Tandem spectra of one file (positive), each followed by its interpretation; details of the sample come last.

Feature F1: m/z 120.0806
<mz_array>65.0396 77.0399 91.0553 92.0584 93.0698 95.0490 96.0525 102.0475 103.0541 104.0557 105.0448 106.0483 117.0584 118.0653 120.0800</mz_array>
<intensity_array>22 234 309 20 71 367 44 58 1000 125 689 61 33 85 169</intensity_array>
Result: Ion formula C8H10N+; adduct and structure open. May be an in-source fragment. RT 29 s.

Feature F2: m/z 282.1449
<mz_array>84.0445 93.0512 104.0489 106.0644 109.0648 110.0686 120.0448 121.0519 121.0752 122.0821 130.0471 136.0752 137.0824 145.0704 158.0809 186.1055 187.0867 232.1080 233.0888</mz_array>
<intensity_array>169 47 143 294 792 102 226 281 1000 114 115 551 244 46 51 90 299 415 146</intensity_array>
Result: Formula candidates: C13H20N3O4+ (score 0.70, explains 77%). The first would be C13H19N3O4 as [M+H]+. If C13H20N3O4+: peaks explained: 232.1080 C12H14N3O2+, 187.0867 C11H11N2O+, 158.0809 C7H12NO3+, 136.0752 C8H10NO+, 121.0752 C7H9N2+, 120.0448 C7H6NO+, 109.0648 C7H9O+, 106.0644 C7H8N+, 104.0489 C7H6N+, 84.0445 C4H6NO+. RT 44 s.

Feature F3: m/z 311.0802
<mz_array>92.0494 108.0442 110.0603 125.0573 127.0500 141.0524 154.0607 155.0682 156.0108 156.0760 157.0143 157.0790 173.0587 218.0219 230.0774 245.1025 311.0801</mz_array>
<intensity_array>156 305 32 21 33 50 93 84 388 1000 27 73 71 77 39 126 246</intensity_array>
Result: Likely Sulfadimethoxine, COc1cc(NS(=O)(=O)c2ccc(N)cc2)nc(OC)n1 (C12H14N4O4S, [M+H]+). Class: Benzene and substituted derivatives. (p = 0.79). RT 261 s.
Peak assignments: m/z 311.0801 C12H15N4O4S+ precursor; m/z 245.1025 C12H13N4O2+ (H2O2S lost); m/z 218.0219 C6H8N3O4S+ (C6H7N lost); m/z 156.0760 C6H10N3O2+ (C6H5NO2S lost); m/z 156.0108 C6H6NO2S+ (C6H9N3O2 lost); m/z 154.0607 C6H8N3O2+ (C6H7NO2S lost); m/z 108.0442 C6H6NO+; m/z 92.0494 C6H6N+
Structure candidates for C12H14N4O4S [M+H]+, most likely first: Sulfadimethoxine, COc1cc(NS(=O)(=O)c2ccc(N)cc2)nc(OC)n1: 79%; sulphamoprine, COc1cc(OC)nc(NS(=O)(=O)c2ccc(N)cc2)n1: 9%; Sulfadoxine, COc1ncnc(NS(=O)(=O)c2ccc(N)cc2)c1OC: 5%; none of these: 7%

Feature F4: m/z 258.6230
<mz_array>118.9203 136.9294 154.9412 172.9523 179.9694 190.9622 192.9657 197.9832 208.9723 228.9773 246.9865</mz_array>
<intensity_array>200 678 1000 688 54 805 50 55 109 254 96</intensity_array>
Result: Likely inorganic or metal-containing ion. (p = 0.80). RT 401 s.

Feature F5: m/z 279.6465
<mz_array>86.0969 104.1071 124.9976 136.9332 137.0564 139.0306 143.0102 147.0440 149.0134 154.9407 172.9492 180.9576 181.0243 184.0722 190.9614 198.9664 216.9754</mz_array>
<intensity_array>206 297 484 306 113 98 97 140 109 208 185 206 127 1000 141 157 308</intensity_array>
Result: No confident match or formula. RT 404 s.

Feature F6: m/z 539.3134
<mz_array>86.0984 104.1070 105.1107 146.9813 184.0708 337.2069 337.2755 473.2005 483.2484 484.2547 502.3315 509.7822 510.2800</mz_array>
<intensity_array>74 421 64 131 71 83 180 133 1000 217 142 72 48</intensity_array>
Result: Losses from the precursor: C4H8 to 483.2484. Fragments with one fitting formula: 104.1070 C5H14NO+. Commonly read as 104.1070 (choline), though other structures fit. RT 410 s.

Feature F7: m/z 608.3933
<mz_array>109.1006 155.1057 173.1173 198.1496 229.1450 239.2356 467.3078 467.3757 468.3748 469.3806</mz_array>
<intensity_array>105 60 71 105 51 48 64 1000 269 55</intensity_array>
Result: Ion formula C30H59NO9P+; adduct and structure open. RT 478 s.

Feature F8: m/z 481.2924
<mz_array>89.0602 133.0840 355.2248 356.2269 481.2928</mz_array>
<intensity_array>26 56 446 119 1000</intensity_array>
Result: Ion C28H42NaO5+, likely [M+Na]+ of C28H42O5; structure open. Class: Prenol lipids. (p = 0.83). RT 511 s.
Structure candidates for C28H42O5 [M+Na]+, most likely first: Chaxine B, CC(C)C(C)C=CC(C)C1CCC2C(=CC(=O)OC3(C)CCC(O)CC3=O)C(=O)CCC21C: 30%; CC(C)C(C)C=CC(C)C1CCC2C(=CC(=O)OC3CCC(C)(O)C(=O)C3)C(=O)CCC21C: 5%; none of these: 65%

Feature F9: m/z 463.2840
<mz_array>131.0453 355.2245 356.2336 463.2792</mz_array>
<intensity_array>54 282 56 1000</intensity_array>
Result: Ion C28H40NaO4+, likely [M+Na]+ of C28H40O4; structure open. (p = 0.72). RT 542 s.
Structure candidates for C28H40O4 [M+Na]+, most likely first: Jiangxienone, CC(C)C(C)C=CC(C)C1CCC2C(=CC(=O)OC3(C)CCC=CC3=O)C(=O)CCC21C: 48%; none of these: 52%

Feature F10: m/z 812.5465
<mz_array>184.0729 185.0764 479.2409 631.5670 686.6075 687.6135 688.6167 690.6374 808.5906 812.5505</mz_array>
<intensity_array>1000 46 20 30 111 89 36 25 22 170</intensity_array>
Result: Best ion formula, uncertain: C44H79NO10P+. (p = 0.61). RT 542 s.
Peak assignments: m/z 812.5505 C44H79NO10P+ precursor; m/z 184.0729 C5H15NO4P+

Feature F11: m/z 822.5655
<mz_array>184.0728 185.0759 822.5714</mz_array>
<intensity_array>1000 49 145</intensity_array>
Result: Probably PC 38:6;O, C46H80NO9P, as [M+H]+. (p = 0.89). RT 557 s.
Peak assignments: m/z 822.5714 C46H81NO9P+ precursor; m/z 184.0728 C5H15NO4P+

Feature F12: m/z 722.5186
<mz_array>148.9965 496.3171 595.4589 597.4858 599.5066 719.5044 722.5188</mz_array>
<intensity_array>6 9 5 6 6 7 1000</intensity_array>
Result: Ion formula C39H73NNaO9+; adduct and structure open. Another ion of the same compound would help confirm this. RT 578 s.

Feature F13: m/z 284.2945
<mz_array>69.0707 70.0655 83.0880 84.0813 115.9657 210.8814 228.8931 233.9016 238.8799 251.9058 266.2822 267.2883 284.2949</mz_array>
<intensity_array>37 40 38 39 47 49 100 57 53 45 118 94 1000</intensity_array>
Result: Ion C18H38NO+, likely [M+H]+ of C18H37NO; structure open. RT 589 s.

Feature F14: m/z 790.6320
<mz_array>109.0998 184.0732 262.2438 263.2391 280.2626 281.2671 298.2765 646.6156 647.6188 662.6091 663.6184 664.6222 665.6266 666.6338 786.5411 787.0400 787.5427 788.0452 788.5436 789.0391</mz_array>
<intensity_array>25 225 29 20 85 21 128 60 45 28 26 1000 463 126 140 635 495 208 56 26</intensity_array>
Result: Ion formula C44H89NO8P+; adduct and structure open. A better scan would help confirm this. (p = 0.92). RT 608 s.
Peak assignments: m/z 664.6222 C42H82NO4+ (C2H7O4P lost); m/z 280.2626 C18H34NO+; m/z 184.0732 C5H15NO4P+

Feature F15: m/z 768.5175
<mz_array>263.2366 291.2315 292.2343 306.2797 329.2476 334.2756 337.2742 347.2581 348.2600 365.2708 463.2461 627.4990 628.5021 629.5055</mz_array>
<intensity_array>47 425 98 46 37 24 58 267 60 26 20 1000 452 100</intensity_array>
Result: [M+H]+ of C42H74NO9P; a weak lead is CCC=CCC=CCC=CCC=CCCCCC(=O)OCC(COP(=O)(O)OCCNC(=O)CCCCC)OC(=O)CCCCCCCCCCCC or something close to it. Class: Glycerophospholipids. (p = 0.52). RT 624 s.
Peak assignments: m/z 627.4990 C40H67O5+ (C2H8NO4P lost); m/z 347.2581 C22H35O3+; m/z 337.2742 C21H37O3+; m/z 306.2797 C20H36NO+; m/z 291.2315 C19H31O2+; m/z 263.2366 C18H31O+

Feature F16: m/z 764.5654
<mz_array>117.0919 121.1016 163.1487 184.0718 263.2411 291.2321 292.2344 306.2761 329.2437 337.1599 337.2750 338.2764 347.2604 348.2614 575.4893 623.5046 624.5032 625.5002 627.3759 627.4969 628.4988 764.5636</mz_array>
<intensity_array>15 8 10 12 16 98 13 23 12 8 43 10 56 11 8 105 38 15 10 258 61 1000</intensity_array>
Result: Probably HexCer 36:2;O3, C42H79NO9, as [M+Na]+. Another ion of the same compound would help confirm this. (p = 0.81). RT 630 s.
Peak assignments: m/z 764.5636 C42H79NNaO9+ precursor; m/z 624.5032 C33H70NO9+ (C9H9Na lost); m/z 347.2604 C25H33N+•; m/z 337.2750 C21H37O3+; m/z 329.2437 C20H34NaO2+; m/z 306.2761 C18H37NNaO+; m/z 291.2321 C19H31O2+

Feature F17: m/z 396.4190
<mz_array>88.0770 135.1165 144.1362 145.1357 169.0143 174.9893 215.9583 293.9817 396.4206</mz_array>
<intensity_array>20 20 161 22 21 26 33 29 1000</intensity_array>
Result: Best ion formula, uncertain: C26H54NO+. RT 654 s.

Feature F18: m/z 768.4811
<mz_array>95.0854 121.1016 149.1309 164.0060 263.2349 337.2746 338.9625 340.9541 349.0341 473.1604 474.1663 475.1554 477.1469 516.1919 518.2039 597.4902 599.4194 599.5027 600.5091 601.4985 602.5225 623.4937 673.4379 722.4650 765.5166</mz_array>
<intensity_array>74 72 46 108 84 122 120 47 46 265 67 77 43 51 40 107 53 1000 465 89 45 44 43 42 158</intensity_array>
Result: Fragments with one fitting formula: 121.1016 C9H13+, 95.0854 C7H11+. RT 658 s.

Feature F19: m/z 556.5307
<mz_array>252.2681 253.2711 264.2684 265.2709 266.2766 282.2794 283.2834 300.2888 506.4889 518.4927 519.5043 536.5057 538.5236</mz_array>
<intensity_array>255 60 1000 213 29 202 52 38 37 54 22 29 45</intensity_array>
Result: A weak lead: Cer 34:0;O3, C34H69NO4, [M+H]+. (p = 0.59). RT 660 s.
Peak assignments: m/z 282.2794 C18H36NO+; m/z 264.2684 C18H34N+; m/z 252.2681 C17H34N+

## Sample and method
Source given for the study: food metagenome
Acquired on: maXis
Method: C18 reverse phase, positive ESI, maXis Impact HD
Material: food
Title: GFOP - Food - Plate1-26;28
